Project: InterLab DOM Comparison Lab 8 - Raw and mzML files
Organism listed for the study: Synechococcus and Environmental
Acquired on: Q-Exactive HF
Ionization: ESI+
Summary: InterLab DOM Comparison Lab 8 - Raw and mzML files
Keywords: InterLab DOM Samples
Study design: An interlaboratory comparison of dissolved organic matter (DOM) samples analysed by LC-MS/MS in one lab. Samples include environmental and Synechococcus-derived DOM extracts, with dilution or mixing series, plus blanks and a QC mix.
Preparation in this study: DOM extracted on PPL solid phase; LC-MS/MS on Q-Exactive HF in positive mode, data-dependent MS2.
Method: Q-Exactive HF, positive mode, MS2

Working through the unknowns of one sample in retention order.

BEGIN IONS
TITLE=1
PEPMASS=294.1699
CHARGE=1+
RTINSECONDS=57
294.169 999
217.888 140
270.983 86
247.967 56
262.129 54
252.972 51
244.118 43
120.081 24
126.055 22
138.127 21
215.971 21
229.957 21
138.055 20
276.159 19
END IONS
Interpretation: Ion formula probably C16H24NO4+.

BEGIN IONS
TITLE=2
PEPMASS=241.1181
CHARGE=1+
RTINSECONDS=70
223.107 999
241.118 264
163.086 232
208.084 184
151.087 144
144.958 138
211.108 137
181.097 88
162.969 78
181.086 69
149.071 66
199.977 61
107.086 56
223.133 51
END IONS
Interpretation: Ion formula probably C11H17N2O4+.
Peaks: 107.086 = C8H11+; 149.071 = C8H9N2O+; 151.087 = C8H11N2O+; 163.086 = C9H11N2O+; 181.086 = C10H13O3+; 181.097 = C9H13N2O2+; 208.084 = C10H12N2O3+•; 211.108 = C10H15N2O3+; 223.107 = C11H15N2O3+; 241.118 = precursor

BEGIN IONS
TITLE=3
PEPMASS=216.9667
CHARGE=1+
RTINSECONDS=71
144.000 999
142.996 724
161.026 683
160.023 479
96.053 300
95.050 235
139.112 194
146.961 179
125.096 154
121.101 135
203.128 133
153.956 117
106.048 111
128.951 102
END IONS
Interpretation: No annotation.

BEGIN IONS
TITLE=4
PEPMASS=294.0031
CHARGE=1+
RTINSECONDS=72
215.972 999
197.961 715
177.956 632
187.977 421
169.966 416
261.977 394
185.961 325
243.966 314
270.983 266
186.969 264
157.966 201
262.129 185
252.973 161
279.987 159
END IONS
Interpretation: Reads as inorganic or metal-containing ion.

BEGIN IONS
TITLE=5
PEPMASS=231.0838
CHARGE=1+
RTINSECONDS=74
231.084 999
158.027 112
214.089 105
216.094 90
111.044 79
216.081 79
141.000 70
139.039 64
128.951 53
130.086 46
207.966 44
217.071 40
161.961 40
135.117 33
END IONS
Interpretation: Ion formula probably C8H16NaO6+. This spectrum alone may not be enough to confirm it.

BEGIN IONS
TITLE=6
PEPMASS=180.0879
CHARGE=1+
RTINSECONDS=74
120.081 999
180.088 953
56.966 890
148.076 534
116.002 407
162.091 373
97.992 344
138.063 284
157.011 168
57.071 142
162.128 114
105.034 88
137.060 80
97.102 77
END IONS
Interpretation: Ion formula probably C7H10N5O+. This spectrum alone may not be enough to confirm it.

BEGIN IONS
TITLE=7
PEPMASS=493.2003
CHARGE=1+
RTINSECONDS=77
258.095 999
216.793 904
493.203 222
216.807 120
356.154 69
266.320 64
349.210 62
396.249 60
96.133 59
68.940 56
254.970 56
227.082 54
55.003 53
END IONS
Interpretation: Ion formula C18H34N2NaO12+; adduct and structure open. This ion alone may not settle the call.

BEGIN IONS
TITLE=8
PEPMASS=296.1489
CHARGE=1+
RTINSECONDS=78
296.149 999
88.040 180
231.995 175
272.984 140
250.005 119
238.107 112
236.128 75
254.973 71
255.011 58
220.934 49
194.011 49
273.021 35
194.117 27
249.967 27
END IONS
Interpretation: Ion formula probably C15H22NO5+.

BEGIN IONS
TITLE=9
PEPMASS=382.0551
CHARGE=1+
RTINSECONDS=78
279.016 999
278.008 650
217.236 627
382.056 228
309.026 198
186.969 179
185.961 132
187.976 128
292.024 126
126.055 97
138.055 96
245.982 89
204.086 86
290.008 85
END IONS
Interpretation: Probably not a sample metabolite as such: iron adduct ion, FeC12H22O10+.

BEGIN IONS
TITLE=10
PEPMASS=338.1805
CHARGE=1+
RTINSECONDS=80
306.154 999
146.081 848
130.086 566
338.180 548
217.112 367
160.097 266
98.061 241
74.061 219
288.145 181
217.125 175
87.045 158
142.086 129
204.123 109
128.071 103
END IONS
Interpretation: Ion C14H28NO8+, likely [M+H]+ of C14H27NO8; structure open.
Peaks: 74.061 = C3H8NO+; 87.045 = C4H7O2+; 98.061 = C5H8NO+; 128.071 = C6H10NO2+; 130.086 = C6H12NO2+; 142.086 = C7H12NO2+; 146.081 = C6H12NO3+; 160.097 = C7H14NO3+; 204.123 = C9H18NO4+; 288.145 = C13H22NO6+; 338.180 = precursor

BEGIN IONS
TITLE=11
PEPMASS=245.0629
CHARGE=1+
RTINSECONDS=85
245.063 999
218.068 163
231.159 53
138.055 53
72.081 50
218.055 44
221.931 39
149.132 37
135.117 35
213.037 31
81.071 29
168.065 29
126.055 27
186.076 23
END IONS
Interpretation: Losses from the precursor: CH4O to 213.037. Small ions: 138.055 C7H8NO2+, 126.055 C6H8NO2+, 81.071 C6H9+.

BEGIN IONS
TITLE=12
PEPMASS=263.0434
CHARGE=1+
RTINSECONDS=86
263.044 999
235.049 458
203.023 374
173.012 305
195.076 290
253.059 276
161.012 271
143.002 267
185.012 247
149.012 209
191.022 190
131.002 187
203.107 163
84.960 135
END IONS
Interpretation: Losses from the precursor: CO to 235.049, C2H4O2 to 203.023, C5H8O4 to 131.002.

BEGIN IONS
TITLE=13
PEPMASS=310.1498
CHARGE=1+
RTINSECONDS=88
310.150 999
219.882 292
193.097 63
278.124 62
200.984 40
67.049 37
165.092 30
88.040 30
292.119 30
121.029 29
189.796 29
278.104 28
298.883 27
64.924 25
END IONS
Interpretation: Losses from the precursor: CH4O to 278.124. Small ions: 88.040 C3H6NO2+.

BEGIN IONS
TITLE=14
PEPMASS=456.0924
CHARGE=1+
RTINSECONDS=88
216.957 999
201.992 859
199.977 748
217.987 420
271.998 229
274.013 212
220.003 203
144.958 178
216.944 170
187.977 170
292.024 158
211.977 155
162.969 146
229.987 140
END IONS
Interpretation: Probably not a sample metabolite as such: iron adduct ion, FeC15H28O12+.

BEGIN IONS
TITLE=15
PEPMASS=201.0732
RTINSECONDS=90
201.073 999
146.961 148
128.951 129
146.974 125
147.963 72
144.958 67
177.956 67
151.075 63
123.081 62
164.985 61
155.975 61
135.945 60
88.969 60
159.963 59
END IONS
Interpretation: Reads as inorganic or metal-containing ion. A better scan would help confirm this.

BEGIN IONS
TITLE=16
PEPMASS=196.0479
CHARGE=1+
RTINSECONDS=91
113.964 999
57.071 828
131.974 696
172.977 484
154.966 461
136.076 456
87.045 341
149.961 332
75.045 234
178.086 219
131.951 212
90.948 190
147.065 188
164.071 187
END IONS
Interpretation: Small ions: 87.045 C4H7O2+, 75.045 C3H7O2+.

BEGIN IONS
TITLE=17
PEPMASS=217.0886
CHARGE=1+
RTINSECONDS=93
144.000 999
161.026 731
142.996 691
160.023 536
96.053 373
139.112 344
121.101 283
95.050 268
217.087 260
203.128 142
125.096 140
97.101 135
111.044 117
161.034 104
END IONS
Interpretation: Losses from the precursor: C4H8 to 161.026. Small ions: 139.112 C9H15O+, 125.096 C8H13O+, 121.101 C9H13+, 111.044 C6H7O2+, 97.101 C7H13+, 95.050 C6H7O+.

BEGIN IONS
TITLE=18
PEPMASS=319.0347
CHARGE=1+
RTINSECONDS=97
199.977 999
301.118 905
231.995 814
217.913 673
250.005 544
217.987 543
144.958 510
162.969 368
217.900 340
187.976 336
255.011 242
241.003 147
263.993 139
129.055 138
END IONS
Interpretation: Small ions: 129.055 C6H9O3+.

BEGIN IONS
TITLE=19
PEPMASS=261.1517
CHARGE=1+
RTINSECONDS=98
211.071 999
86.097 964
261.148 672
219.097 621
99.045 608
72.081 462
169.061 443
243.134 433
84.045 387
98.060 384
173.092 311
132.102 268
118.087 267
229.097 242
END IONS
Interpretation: Small ions: 132.102 C6H14NO2+, 118.087 C5H12NO2+, 99.045 C5H7O2+.

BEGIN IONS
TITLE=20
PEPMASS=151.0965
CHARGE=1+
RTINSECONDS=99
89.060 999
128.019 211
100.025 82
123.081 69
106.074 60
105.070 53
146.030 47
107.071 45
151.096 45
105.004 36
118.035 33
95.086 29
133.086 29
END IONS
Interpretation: Likely Triethylene glycol, OCCOCCOCCO (C6H14O4, [M+H]+).
Structure candidates for C6H14O4 [M+H]+, most likely first: Triethylene glycol, OCCOCCOCCO, p=80%; not listed, p=20%
Peaks: 89.060 = C4H9O2+ (piece *CCOCCO); 107.071 = C4H11O3+; 151.096 = precursor

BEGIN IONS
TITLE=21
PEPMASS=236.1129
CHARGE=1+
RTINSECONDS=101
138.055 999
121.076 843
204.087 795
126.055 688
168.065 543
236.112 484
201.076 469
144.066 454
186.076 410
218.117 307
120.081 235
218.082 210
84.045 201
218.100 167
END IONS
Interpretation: Ion C9H18NO6+, likely [M+H]+ of C9H17NO6; structure open.
Peaks: 84.045 = C4H6NO+; 120.081 = C8H10N+; 126.055 = C6H8NO2+; 138.055 = C7H8NO2+; 144.066 = C6H10NO3+; 168.065 = C8H10NO3+; 186.076 = C8H12NO4+; 201.076 = C9H13O5+; 204.087 = C8H14NO5+; 236.112 = precursor

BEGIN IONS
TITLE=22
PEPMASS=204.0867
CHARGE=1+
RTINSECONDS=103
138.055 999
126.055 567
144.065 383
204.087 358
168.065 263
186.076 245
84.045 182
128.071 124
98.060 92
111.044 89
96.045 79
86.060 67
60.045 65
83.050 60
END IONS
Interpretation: [M+H-H2O]+ of C8H15NO6; probably N-acetylglucosamine, CC(=O)NC1C(O)OC(CO)C(O)C1O or a near isomer. Class: Organooxygen compounds.
Structure candidates for C8H15NO6 [M+H-H2O]+, most likely first: N-acetylglucosamine, CC(=O)NC1C(O)OC(CO)C(O)C1O, p=14%; N-Acetyl-D-Mannosamine, CC(=O)NC(C=O)C(O)C(O)C(O)CO, p=5%; CC(=O)NC1C(O)C(O)OC(CO)C1O, p=4%; not listed, p=77%
Peaks: 60.045 = C2H6NO+; 83.050 = C5H7O+; 84.045 = C4H6NO+; 86.060 = C4H8NO+; 96.045 = C5H6NO+; 98.060 = C5H8NO+; 111.044 = C6H7O2+; 126.055 = C6H8NO2+; 128.071 = C6H10NO2+; 138.055 = C7H8NO2+; 144.065 = C6H10NO3+; 168.065 = C8H10NO3+; 186.076 = C8H12NO4+; 204.087 = precursor

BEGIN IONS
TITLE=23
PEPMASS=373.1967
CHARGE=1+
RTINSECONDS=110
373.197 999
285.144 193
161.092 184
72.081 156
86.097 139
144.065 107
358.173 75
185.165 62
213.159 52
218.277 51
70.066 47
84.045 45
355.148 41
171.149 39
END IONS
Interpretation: Tentative formulas, best first: C17H29N2O7+ (62% of fragment height). Under C17H29N2O7+: assigned ions: 285.144 C13H21N2O5+, 213.159 C11H21N2O2+, 185.165 C10H21N2O+, 171.149 C9H19N2O+, 161.092 C6H13N2O3+, 144.065 C6H10NO3+, 86.097 C5H12N+, 84.045 C4H6NO+, 72.081 C4H10N+, 70.066 C4H8N+.

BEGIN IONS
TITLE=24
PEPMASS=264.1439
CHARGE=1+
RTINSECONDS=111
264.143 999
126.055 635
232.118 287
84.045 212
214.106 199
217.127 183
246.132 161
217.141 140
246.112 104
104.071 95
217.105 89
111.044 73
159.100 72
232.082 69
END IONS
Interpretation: Ion C11H22NO6+, likely [M+H]+ of C11H21NO6; structure open.
Peaks: 84.045 = C4H6NO+; 104.071 = C4H10NO2+; 111.044 = C6H7O2+; 126.055 = C6H8NO2+; 232.118 = C10H18NO5+; 264.143 = precursor

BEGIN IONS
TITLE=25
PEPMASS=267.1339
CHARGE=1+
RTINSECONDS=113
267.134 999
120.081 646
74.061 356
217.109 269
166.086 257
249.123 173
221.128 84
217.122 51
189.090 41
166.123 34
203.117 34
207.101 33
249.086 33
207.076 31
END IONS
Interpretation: [M+H]+ of C13H18N2O4; probably H-Thr-Phe-OH, CC(O)C(N)C(=O)NC(Cc1ccccc1)C(=O)O or a near isomer.
Structure candidates for C13H18N2O4 [M+H]+, most likely first: H-Thr-Phe-OH, CC(O)C(N)C(=O)NC(Cc1ccccc1)C(=O)O, p=88%; not listed, p=12%
Peaks: 74.061 = C3H8NO+; 120.081 = C8H10N+; 166.086 = C9H12NO2+; 166.123 = C10H16NO+; 189.090 = C12H13O2+; 207.076 = C10H11N2O3+; 207.101 = C12H15O3+; 221.128 = C12H17N2O2+; 249.123 = C13H17N2O3+; 267.134 = precursor

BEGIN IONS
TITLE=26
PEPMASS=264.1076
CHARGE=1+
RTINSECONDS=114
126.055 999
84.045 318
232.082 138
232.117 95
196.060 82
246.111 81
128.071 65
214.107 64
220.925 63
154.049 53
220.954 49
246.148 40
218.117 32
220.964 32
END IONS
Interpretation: Ion C10H18NO7+, likely [M+H]+ of C10H17NO7; structure open.
Peaks: 84.045 = C4H6NO+; 126.055 = C6H8NO2+; 128.071 = C6H10NO2+; 154.049 = C7H8NO3+; 196.060 = C9H10NO4+; 232.082 = C9H14NO6+

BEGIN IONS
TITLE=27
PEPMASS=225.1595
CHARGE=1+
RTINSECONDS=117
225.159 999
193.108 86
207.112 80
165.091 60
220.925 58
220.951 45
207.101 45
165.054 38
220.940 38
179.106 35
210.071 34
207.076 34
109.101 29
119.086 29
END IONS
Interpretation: Ion formula probably C12H21N2O2+. This ion alone may not settle the call.

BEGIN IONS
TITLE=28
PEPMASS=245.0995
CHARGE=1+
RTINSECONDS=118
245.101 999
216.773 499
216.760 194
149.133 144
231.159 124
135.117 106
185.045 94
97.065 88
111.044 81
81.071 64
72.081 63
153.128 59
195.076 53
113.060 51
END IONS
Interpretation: Unassigned.

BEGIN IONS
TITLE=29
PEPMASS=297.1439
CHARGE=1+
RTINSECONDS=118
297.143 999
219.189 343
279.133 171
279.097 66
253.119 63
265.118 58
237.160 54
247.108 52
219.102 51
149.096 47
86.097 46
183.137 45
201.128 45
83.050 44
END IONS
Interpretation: Losses from the precursor: H2O to 279.133, CH4O to 265.118. Small ions: 149.096 C10H13O+, 86.097 C5H12N+.
